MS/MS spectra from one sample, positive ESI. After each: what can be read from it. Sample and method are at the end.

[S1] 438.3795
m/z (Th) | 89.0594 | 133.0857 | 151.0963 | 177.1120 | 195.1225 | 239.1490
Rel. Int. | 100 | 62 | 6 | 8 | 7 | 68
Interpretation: Likely formula C23H48O6 ([M+NH4]+, ion C23H52NO6+). Class: Organooxygen compounds. Observed at 826 s.
Annotated peaks: 151.0963: C6H15O4+; 195.1225: C8H19O5+; 239.1490: C10H23O6+ (loss of C13H29N)
Structure candidates for C23H48O6 [M+NH4]+, most likely first: 2-[2-[2-[2-(2-tridecoxyethoxy)ethoxy]ethoxy]ethoxy]ethanol, CCCCCCCCCCCCCOCCOCCOCCOCCOCCO: 0.20; CCCCCCCCCCCC(C)OCCOCCOCCOCCOCCO (in silico): 0.11; none of these: 0.69

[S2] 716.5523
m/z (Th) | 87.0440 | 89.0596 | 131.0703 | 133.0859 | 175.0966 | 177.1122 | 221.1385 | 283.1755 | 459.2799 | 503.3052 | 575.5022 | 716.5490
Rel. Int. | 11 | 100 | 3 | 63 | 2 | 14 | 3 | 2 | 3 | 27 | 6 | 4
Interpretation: Likely formula C36H74O12 ([M+NH4]+, ion C36H78NO12+). Class: Organooxygen compounds. Observed at 827 s.
Annotated peaks: 87.0440: C4H7O2+; 89.0596: C4H9O2+; 133.0859: C6H13O3+; 177.1122: C8H17O4+; 503.3052: C22H47O12+; 716.5490: C36H78NO12+ (precursor)
Structure candidates for C36H74O12 [M+NH4]+, most likely first: CCCCCCCCCCCCCCOCCOCCOCCOCCOCCOCCOCCOCCOCCOCCOCCO: 0.46; none of these: 0.54

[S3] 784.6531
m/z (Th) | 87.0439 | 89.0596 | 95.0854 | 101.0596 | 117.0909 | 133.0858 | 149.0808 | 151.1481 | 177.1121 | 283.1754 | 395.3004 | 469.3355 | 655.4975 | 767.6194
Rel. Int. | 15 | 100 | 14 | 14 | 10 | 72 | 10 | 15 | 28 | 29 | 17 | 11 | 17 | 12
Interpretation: Likely formula C42H86O11 ([M+NH4]+, ion C42H90NO11+). Observed at 829 s.
Annotated peaks: 87.0439: C4H7O2+; 95.0854: C7H11+; 101.0596: C5H9O2+; 117.0909: C6H13O2+; 149.0808: C6H13O4+; 151.1481: C11H19+; 283.1754: C12H27O7+; 395.3004: C20H43O7+; 469.3355: C23H49O9+; 655.4975: C34H71O11+ (loss of C8H19N)

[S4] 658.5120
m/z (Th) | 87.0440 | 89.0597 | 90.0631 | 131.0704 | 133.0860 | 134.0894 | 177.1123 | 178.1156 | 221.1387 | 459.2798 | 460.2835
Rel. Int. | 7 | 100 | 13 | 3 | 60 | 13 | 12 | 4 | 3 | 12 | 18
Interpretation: Likely formula C33H68O11 ([M+NH4]+, ion C33H72NO11+). Class: Organooxygen compounds. Observed at 829 s.
Annotated peaks: 87.0440: C4H7O2+; 89.0597: C4H9O2+; 133.0860: C6H13O3+; 177.1123: C8H17O4+; 459.2798: C20H43O11+ (loss of C13H29N)
Structure candidates for C33H68O11 [M+NH4]+, most likely first: CCCCCCCCCCCC(C)OCCOCCOCCOCCOCCOCCOCCOCCOCCOCCO: 0.21; C13-Alcohol-10-ethoxylate, CCCCCCCCCCCCCOCCOCCOCCOCCOCCOCCOCCOCCOCCOCCO: 0.17; none of these: 0.62

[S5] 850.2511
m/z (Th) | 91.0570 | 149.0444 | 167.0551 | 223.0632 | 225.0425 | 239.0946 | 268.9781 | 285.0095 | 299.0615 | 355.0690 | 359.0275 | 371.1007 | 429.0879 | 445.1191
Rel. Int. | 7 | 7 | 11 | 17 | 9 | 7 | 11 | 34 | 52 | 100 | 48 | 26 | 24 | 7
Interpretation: Likely siloxane background ion. Observed at 830 s.

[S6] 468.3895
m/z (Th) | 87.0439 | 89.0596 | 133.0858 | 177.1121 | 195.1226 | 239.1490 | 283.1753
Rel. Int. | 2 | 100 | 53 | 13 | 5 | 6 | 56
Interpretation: Likely formula C24H50O7 ([M+NH4]+, ion C24H54NO7+). Class: Organooxygen compounds. Observed at 830 s.
Annotated peaks: 195.1226: C8H19O5+; 239.1490: C10H23O6+; 283.1753: C12H27O7+ (loss of C12H27N)
Structure candidates for C24H50O7 [M+NH4]+, most likely first: Hexaethylene glycol monododecyl ether, CCCCCCCCCCCCOCCOCCOCCOCCOCCOCCO: 0.38; CCCCCCCCCCC(C)OCCOCCOCCOCCOCCOCCO (in silico): 0.05; none of these: 0.57

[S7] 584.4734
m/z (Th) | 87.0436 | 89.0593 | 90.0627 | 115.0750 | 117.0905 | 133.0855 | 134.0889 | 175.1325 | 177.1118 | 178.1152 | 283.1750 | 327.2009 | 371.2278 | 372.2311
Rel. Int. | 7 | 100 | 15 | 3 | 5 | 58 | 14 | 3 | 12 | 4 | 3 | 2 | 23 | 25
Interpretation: Tentatively CCCCCCCCCCCCCCOCCOCCOCCOCCOCCOCCOCCOCCO or a related isomer (C30H62O9, [M+NH4]+). Class: Organooxygen compounds. Observed at 830 s.
Annotated peaks: 87.0436: C4H7O2+; 89.0593: C4H9O2+; 117.0905: C6H13O2+; 133.0855: C6H13O3+; 177.1118: C8H17O4+; 371.2278: C16H35O9+
Structure candidates for C30H62O9 [M+NH4]+, most likely first: CCCCCCCCCCCCCCOCCOCCOCCOCCOCCOCCOCCOCCO: 0.57; none of these: 0.43

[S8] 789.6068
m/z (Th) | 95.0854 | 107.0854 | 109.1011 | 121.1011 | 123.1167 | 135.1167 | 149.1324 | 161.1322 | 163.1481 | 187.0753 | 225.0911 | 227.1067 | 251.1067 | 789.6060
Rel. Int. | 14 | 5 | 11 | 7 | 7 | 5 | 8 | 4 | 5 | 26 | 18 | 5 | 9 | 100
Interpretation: Best ion formula, uncertain: C42H86NaO11+. Another ion of the same compound would help confirm this. Observed at 831 s.
Annotated peaks: 95.0854: C7H11+; 107.0854: C8H11+; 109.1011: C8H13+; 121.1011: C9H13+; 123.1167: C9H15+; 135.1167: C10H15+; 149.1324: C11H17+; 161.1322: C12H17+; 163.1481: C12H19+; 187.0753: C12H11O2+; 225.0911: C15H13O2+; 227.1067: C15H15O2+; 789.6060: C42H86NaO11+ (precursor)

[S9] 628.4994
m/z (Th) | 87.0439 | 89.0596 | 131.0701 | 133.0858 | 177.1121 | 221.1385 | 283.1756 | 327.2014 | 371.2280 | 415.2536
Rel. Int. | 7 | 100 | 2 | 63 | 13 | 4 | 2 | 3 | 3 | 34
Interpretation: Tentatively CCCCCCCCCCCCCCOCCOCCOCCOCCOCCOCCOCCOCCOCCO or a related isomer (C32H66O10, [M+NH4]+). Class: Organooxygen compounds. Observed at 831 s.
Annotated peaks: 87.0439: C4H7O2+; 89.0596: C4H9O2+; 133.0858: C6H13O3+; 177.1121: C8H17O4+; 415.2536: C18H39O10+
Structure candidates for C32H66O10 [M+NH4]+, most likely first: CCCCCCCCCCCCCCOCCOCCOCCOCCOCCOCCOCCOCCOCCO: 0.66; none of these: 0.34

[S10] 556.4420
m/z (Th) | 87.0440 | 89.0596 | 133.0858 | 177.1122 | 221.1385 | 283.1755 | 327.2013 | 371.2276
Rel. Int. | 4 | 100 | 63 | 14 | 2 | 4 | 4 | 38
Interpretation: [M+NH4]+ of C28H58O9; probably Octaethylene glycol monododecyl ether, CCCCCCCCCCCCOCCOCCOCCOCCOCCOCCOCCOCCO or a near isomer. Class: Organooxygen compounds. Observed at 834 s.
Annotated peaks: 87.0440: C4H7O2+; 89.0596: C4H9O2+; 133.0858: C6H13O3+; 177.1122: C8H17O4+; 283.1755: C12H27O7+; 371.2276: C16H35O9+ (loss of C12H27N)
Structure candidates for C28H58O9 [M+NH4]+, most likely first: Octaethylene glycol monododecyl ether, CCCCCCCCCCCCOCCOCCOCCOCCOCCOCCOCCOCCO: 0.75; none of these: 0.25

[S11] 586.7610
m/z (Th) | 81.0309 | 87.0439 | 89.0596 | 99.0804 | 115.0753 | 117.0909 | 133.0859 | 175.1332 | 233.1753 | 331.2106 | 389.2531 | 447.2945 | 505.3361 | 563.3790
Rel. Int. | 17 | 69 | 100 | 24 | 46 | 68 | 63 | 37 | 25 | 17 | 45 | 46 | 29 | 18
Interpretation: Small ions: 133.0859 C6H13O3+, 117.0909 C6H13O2+, 115.0753 C6H11O2+, 99.0804 C6H11O+, 89.0596 C4H9O2+, 87.0439 C4H7O2+. Observed at 838 s.

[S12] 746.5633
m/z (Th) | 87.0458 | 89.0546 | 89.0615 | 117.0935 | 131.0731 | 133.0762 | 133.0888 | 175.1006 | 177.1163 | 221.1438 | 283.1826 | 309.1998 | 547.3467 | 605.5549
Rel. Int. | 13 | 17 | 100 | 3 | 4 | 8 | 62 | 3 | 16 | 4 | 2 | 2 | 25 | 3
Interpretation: Best ion formula, uncertain: C37H80NO13+. Observed at 838 s.

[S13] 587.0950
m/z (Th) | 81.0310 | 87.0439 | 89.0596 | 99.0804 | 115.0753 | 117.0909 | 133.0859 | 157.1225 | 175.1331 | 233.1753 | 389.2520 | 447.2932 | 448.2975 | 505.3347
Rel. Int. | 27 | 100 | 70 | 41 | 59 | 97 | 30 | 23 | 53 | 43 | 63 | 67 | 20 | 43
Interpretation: Small ions: 157.1225 C9H17O2+, 133.0859 C6H13O3+, 117.0909 C6H13O2+, 115.0753 C6H11O2+, 99.0804 C6H11O+, 89.0596 C4H9O2+, 87.0439 C4H7O2+. Observed at 839 s.

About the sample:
Sample origin: Escherichia coli
Acquired on: Orbitrap ID-X
Sample: extract: XAD resin; method: Orbitrap ID-X LC-MS/MS; medium: LB
Project: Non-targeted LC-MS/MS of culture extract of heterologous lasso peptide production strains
